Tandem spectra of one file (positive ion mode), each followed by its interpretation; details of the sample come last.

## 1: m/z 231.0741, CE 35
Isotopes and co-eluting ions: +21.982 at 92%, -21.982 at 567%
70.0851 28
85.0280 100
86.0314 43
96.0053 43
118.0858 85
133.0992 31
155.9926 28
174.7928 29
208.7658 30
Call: The ion is C10H12N2NaO3+. Another ion of the same compound would help confirm this. Retention time: 397 s.

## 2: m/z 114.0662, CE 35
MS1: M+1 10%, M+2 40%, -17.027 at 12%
42.0336 5 C2H4N+ loss of C2H4N2O
43.0289 10
44.0129 4 CH2NO+ loss of C3H6N2
44.0493 100 C2H6N+ loss of C2H2N2O
45.9278 3
45.9419 3
60.0555 3
70.0285 6 C3H4NO+ loss of CH4N2
97.0756 5
112.0468 3
114.0657 26 precursor
Call: Tentatively Creatinine, CN1CC(=O)NC1=N or a related isomer (C4H7N3O, [M+H]+). (p = 0.70). Retention time: 353 s.
Ranked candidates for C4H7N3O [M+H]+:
  0.50 Creatinine, CN1CC(=O)NC1=N
  0.50 other

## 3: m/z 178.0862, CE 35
47.9588 3
50.9822 3
58.0650 5 C3H8N+
77.0383 11 C6H5+
79.0539 3 C6H7+ loss of C4H5NO2
91.0540 5 C7H7+ loss of C3H5NO2
104.0493 4 C7H6N+ loss of C3H6O2
112.8507 3
114.0316 4
118.0860 5
119.0895 14
120.0902 4
124.0755 6 C7H10NO+ loss of C3H2O
132.0439 14 C8H6NO+ loss of C2H6O
134.0964 7 C9H12N+ loss of CO2
178.0860 100 precursor
Call: Ion formula probably C10H12NO2+. (p = 0.70). Retention time: 398 s.

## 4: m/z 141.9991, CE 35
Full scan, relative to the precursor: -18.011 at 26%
40.0479 11
44.0493 100 C2H6N+ loss of H2O2S2
53.0373 14
62.0056 93 CH4NS+ loss of CH4O2S
77.0466 13
89.9261 14
99.1290 12
123.9876 14 C2H6NOS2+ loss of H2O
Call: Ion formula probably C2H8NO2S2+. (p = 0.59). Retention time: 357 s.
Ranked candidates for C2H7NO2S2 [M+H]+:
  0.10 [hydroxysulfonothioyl(methyl)amino]methane, CN(C)S(=O)(O)=S
  0.07 Thiotaurine, NCCS(=O)(O)=S
  0.83 other

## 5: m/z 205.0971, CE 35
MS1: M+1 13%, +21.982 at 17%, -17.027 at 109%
74.0234 6 C2H4NO2+
91.0539 9 C7H7+
115.0539 10 C9H7+ loss of C2H6N2O2
117.0570 6
117.0696 7 C9H9+ loss of C2H4N2O2
118.0648 100 C8H8N+ loss of C3H5NO2
130.0649 8 C9H8N+ loss of C2H5NO2
132.0805 16 C9H10N+ loss of C2H3NO2
142.0649 5 C10H8N+ loss of CH5NO2
143.0727 12 C10H9N+•
144.0806 19 C10H10N+ loss of CH3NO2
146.0598 73 C9H8NO+ loss of C2H5NO
159.0915 6 C10H11N2+ loss of CH2O2
170.0598 4 C11H8NO+ loss of H2O + NH3
188.0704 38 C11H10NO2+ loss of NH3
Call: C11H13N2O2+; most likely C11H12N2O2 as [M+H]+. No structure assigned. Class: Indoles and derivatives. (p = 0.99). Retention time: 389 s.
Ranked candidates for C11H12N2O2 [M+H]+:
  0.30 Tryptophan, NC(Cc1c[nH]c2ccccc12)C(=O)O
  0.70 other

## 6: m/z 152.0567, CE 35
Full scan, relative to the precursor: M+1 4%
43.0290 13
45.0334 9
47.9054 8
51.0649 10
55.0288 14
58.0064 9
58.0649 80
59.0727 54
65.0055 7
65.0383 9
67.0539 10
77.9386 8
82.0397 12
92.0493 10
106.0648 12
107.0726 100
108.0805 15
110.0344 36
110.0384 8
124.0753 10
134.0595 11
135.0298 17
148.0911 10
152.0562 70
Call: Neutral losses: NH3 to 135.0298. Fragments with one fitting formula: 135.0298 C5H3N4O+, 110.0344 C4H4N3O+, 106.0648 C7H8N+, 92.0493 C6H6N+, 82.0397 C3H4N3+, 58.0649 C3H8N+, 55.0288 C2H3N2+, 45.0334 C2H5O+. Formula: undetermined. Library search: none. Retention time: 367 s.

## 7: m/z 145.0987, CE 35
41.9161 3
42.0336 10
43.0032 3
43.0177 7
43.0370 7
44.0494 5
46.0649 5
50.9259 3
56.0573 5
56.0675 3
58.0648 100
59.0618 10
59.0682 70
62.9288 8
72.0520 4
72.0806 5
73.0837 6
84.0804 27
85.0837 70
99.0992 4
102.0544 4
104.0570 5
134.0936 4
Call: Fragments with one fitting formula: 84.0804 C5H10N+, 72.0806 C4H10N+, 58.0648 C3H8N+, 43.0177 C2H3O+, 42.0336 C2H4N+. Formula: undetermined. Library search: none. The spectrum may be mixed. Retention time: 396 s.

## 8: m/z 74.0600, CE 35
42.0337 6 C2H4N+ loss of CH4O
44.0493 7 C2H6N+ loss of CH2O
46.0649 100 C2H8N+ loss of CO
53.0132 4
56.0492 20 C3H6N+ loss of H2O
57.0333 6 C3H5O+ loss of NH3
57.0444 3
74.0597 11 precursor
Call: C3H8NO+; most likely C3H7NO as [M+H]+. No structure assigned. Class: Carboxylic acids and derivatives. (p = 0.97) The spectrum may be mixed. Retention time: 355 s.
Ranked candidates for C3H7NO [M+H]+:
  0.59 Dimethylformamide, CN(C)C=O
  0.03 N-Methylacetamide, CNC(C)=O
  0.38 other

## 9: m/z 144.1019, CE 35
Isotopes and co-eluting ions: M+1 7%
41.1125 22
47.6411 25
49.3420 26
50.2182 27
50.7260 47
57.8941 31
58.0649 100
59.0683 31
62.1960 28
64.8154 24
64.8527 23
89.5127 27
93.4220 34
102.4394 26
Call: The ion is C7H14NO2+. Some main peaks are unassigned, so the spectrum may be mixed. Retention time: 396 s.

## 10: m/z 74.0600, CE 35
44.0494 10 C2H6N+ loss of CH2O
46.0649 100 C2H8N+ loss of CO
46.7447 8
47.1266 9
49.2981 7
53.0227 8
55.7574 7
56.0493 30 C3H6N+ loss of H2O
57.0445 25
62.8536 7
74.0600 16 precursor
Call: C3H8NO+; most likely C3H7NO as [M+H]+. No structure assigned. Class: Carboxylic acids and derivatives. (p = 0.95) The spectrum may be mixed. Retention time: 362 s.
Ranked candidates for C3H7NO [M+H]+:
  0.58 Dimethylformamide, CN(C)C=O
  0.03 N-Methylacetamide, CNC(C)=O
  0.39 other

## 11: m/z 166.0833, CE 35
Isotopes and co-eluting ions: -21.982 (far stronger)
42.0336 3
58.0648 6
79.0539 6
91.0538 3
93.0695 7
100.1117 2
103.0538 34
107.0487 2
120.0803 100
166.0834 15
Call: Fragments with one fitting formula: 58.0648 C3H8N+. Formula: undetermined. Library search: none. Retention time: 396 s.

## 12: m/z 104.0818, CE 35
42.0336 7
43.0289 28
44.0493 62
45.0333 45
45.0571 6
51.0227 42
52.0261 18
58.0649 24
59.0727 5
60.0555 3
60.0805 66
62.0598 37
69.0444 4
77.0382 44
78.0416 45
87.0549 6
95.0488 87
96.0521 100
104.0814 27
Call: Ion formula probably C3H10N3O+. This spectrum alone may not be enough to confirm it. The spectrum may be mixed. Retention time: 390 s.

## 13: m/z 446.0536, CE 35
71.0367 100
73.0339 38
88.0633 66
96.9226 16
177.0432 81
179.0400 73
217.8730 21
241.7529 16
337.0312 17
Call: Formula: undetermined. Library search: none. Retention time: 363 s.

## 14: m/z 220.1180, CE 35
42.0337 8 C2H4N+
43.0176 17 C2H3O+
44.0493 4 C2H6N+
45.0334 6 C2H5O+
57.0697 8 C4H9+
59.0490 6 C3H7O+
67.0540 6 C5H7+
70.0284 11 C3H4NO+
72.0440 23 C3H6NO+
85.0646 9 C5H9O+
90.0546 69 C3H8NO2+
106.0647 5 C7H8N+
116.0341 6 C4H6NO3+
121.0646 5 C8H9O+ loss of CH9NO4
124.0754 11 C7H10NO+ loss of C2H8O4
130.0646 100 C9H8N+ loss of H10O5
132.0803 9
136.1116 9
145.0755 18
149.0955 15
156.0679 5
157.0755 77
158.0591 6
174.1021 14
175.0852 4
177.1382 10
185.0703 25
203.0811 28
Call: Tentatively pantothenic acid, CC(C)(CO)C(O)C(=O)NCCC(=O)O (C9H17NO5, [M+H]+). (p = 0.53) The spectrum may be mixed. Retention time: 390 s.
Ranked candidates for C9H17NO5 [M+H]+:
  0.53 pantothenic acid, CC(C)(CO)C(O)C(=O)NCCC(=O)O
  0.08 3-[(2,4-dihydroxy-4-methylpentanoyl)amino]propanoic acid, CC(C)(O)CC(O)C(=O)NCCC(=O)O
  0.05 3-[(3,5-dihydroxy-3-methylpentanoyl)amino]propanoic acid, CC(O)(CCO)CC(=O)NCCC(=O)O
  0.03 3-[(2,5-dihydroxy-4-methylpentanoyl)amino]propanoic acid, CC(CO)CC(O)C(=O)NCCC(=O)O
  0.31 other

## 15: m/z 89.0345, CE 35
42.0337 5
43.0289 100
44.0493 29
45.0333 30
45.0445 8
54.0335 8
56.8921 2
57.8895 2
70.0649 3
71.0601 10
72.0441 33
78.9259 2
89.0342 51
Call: C2H5N2O2+; most likely C2H4N2O2 as [M+H]+. No structure assigned. The spectrum may be mixed. Retention time: 382 s.

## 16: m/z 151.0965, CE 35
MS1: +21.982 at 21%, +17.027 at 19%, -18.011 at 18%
41.0483 2
42.0337 8
45.0333 100 C2H5O+
54.0658 3
81.8779 3
89.0593 7 C4H9O2+ loss of C2H6O2
127.1086 3
Call: [M+H]+ of C6H14O4, probably Triethylene glycol, OCCOCCOCCO. Class: Organooxygen compounds. (p = 0.77). Retention time: 377 s.
Ranked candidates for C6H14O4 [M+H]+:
  0.77 Triethylene glycol, OCCOCCOCCO
  0.23 other

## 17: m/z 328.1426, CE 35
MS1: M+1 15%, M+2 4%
57.0696 100 C4H9+
57.0711 26
71.0853 58 C5H11+
95.9457 25
98.9839 37
99.0072 90 C4H3O3+
101.0230 54 C4H5O3+
119.9198 25
134.1515 23
171.1849 24
189.9370 26
198.9900 51 C4H7O7S+
201.8386 30
219.0441 25
243.0565 33
Call: C12H26NO7S+; most likely C12H22O7S as [M+NH4]+. No structure assigned. Class: Fatty Acyls. A better scan would help confirm this. (p = 0.92). Retention time: 369 s.
Ranked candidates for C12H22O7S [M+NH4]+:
  0.24 4-(2-ethylhexoxy)-4-oxo-2-sulfobutanoic acid, CCCCC(CC)COC(=O)CC(C(=O)O)S(=O)(=O)O
  0.13 4-(2-ethylhexoxy)-4-oxo-3-sulfobutanoic acid, CCCCC(CC)COC(=O)C(CC(=O)O)S(=O)(=O)O
  0.05 4-octoxy-4-oxo-3-sulfobutanoic acid, CCCCCCCCOC(=O)C(CC(=O)O)S(=O)(=O)O
  0.04 4-octoxy-4-oxo-2-sulfobutanoic acid, CCCCCCCCOC(=O)CC(C(=O)O)S(=O)(=O)O
  0.54 other

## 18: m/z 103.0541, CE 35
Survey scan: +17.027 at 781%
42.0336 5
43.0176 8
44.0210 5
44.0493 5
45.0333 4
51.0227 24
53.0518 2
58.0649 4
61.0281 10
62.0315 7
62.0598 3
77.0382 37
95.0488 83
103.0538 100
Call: Fragments with one fitting formula: 77.0382 C6H5+, 51.0227 C4H3+. Formula: undetermined. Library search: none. Retention time: 389 s.

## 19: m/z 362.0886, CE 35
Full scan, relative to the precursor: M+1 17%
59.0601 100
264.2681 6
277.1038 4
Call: Fragments with one fitting formula: 59.0601 C2H7N2+. Ranked ion formulas (unconfirmed): C18H12N5O4+ (score 0.28, explains 49%). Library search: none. Retention time: 382 s.

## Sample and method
Source: Homo sapiens
Acquired on: Thermo Orbitrap Fusion Lumos Tribrid
Sample: method: HILIC positive; clinical group: leukemia, short-term responder to CD19 CAR T therapy; treatment: CD19 CAR T cell therapy; time: day 28 after CAR T infusion; material: bone marrow serum; sample source: Bone marrow serum
Title: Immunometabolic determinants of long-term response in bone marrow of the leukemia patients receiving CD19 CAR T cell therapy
